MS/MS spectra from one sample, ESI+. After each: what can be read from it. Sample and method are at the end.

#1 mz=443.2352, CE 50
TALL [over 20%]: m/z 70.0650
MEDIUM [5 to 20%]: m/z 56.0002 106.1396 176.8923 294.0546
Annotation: Small ions: 70.0650 C4H8N+. Tentative formulas, best first: C25H35N2O3S+, score 0.08. Observed at 826 s.

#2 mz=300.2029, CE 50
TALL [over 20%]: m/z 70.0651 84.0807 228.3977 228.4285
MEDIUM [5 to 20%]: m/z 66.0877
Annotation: Ion formula C13H26N5O3+; adduct and structure open. A better scan would help confirm this. Some main peaks are unassigned, so the spectrum may be mixed. Observed at 828 s.

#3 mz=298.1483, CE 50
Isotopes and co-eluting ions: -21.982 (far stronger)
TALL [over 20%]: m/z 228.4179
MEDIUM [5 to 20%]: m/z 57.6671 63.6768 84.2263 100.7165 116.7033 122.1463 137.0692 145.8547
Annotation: Ion formula C10H21N5NaO4+; adduct and structure open. Another ion of the same compound would help confirm this. Some main peaks are unassigned, so the spectrum may be mixed. Observed at 832 s.

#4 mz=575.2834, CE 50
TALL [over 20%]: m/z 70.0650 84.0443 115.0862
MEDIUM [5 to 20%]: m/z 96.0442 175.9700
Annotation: Small ions: 115.0862 C5H11N2O+, 96.0442 C5H6NO+, 84.0443 C4H6NO+, 70.0650 C4H8N+. The spectrum may be mixed. Observed at 892 s.

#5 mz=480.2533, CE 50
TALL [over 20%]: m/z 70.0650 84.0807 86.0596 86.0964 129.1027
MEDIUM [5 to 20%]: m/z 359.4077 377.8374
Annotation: Tentative formulas, best first: C32H34NO3+, score 0.53. Top candidate: [M+H]+ of C32H33NO3. If C32H34NO3+: peaks explained: 86.0964 C5H12N+, 86.0596 C4H8NO+, 84.0807 C5H10N+, 70.0650 C4H8N+. The spectrum may be mixed. Observed at 919 s.

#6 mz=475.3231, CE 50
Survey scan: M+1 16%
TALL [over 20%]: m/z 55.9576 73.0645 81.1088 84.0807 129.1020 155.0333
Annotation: Small ions: 129.1020 C6H13N2O+, 84.0807 C5H10N+, 73.0645 C4H9O+. Observed at 967 s.

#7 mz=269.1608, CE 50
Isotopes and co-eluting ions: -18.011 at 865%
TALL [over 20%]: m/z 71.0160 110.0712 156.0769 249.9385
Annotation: Tentatively Histidinyl-Isoleucine, CCC(C)C(NC(=O)C(N)Cc1c[nH]cn1)C(=O)O or a related isomer (C12H20N4O3, [M+H]+). (p = 0.51). Observed at 971 s.
Annotated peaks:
- 110.0712 C5H8N3+ loss of C7H13NO3
- 156.0769 C6H10N3O2+ loss of C6H11NO

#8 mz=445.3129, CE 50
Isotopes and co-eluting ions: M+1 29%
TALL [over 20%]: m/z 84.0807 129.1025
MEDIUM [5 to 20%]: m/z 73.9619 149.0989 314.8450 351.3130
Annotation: Small ions: 129.1025 C6H13N2O+, 84.0807 C5H10N+. Observed at 974 s.

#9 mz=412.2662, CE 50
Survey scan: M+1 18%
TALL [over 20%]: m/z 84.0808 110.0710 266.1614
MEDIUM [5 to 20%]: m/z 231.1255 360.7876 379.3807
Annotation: Ion formula probably C18H34N7O4+. (p = 0.54). Observed at 996 s.
Possible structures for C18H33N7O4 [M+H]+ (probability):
- histidyllysyllysine, NCCCCC(NC(=O)C(CCCCN)NC(=O)C(N)Cc1cnc[nH]1)C(=O)O 18%
- NCCCCC(N)C(=O)NC(Cc1cnc[nH]1)C(=O)NC(CCCCN)C(=O)O 15%
- something else 67%
Annotated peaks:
- 84.0808 C5H10N+
- 110.0710 C5H8N3+
- 231.1255 C14H17NO2+•
- 266.1614 C12H20N5O2+ loss of C6H14N2O2

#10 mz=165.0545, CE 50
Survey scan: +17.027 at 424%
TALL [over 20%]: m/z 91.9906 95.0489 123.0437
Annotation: Ion formula C9H9O3+; adduct and structure open. (p = 0.99). Observed at 1029 s.
Annotated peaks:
- 95.0489 C6H7O+ loss of C3H2O2
- 123.0437 C7H7O2+ loss of C2H2O

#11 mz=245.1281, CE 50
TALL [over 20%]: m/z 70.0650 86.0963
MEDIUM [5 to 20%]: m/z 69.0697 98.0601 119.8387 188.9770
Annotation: [M+H]+ of C14H16N2O2; probably cyclo(L-Phe-D-Pro), O=C1NC(Cc2ccccc2)C(=O)N2CCCC12 or a near isomer. Likely class: Carboxylic acids and derivatives. (p = 0.79) The spectrum may be mixed. Observed at 1071 s.
Possible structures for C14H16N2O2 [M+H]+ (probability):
- cyclo(L-Phe-D-Pro), O=C1NC(Cc2ccccc2)C(=O)N2CCCC12 79%
- something else 21%
Annotated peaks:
- 69.0697 C5H9+ loss of C9H8N2O2
- 70.0650 C4H8N+ loss of C10H9NO2
- 86.0963 C5H12N+ loss of C9H5NO2
- 98.0601 C5H8NO+ loss of C9H9NO

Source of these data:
Species: Escherichia coli
MS platform: Thermo Orbitrap Exploris 240
Sample metadata: strain: clinical isolate; material: culture supernatant; time: 4 h; dose: 4x MIC
Project: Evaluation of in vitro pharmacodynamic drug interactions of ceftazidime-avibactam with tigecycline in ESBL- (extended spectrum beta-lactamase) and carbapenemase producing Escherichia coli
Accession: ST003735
